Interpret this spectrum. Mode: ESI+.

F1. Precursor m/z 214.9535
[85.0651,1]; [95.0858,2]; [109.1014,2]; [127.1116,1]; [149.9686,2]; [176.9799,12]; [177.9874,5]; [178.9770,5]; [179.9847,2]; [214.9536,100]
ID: Precursor loses HCl to 178.9770. RT = 525 s

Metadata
Mass spectrometer: Q-Exactive
Run type: blank
Method: Q-Exactive LC-MS/MS
Study: DOM Scripps Pier - 02162016
Accession: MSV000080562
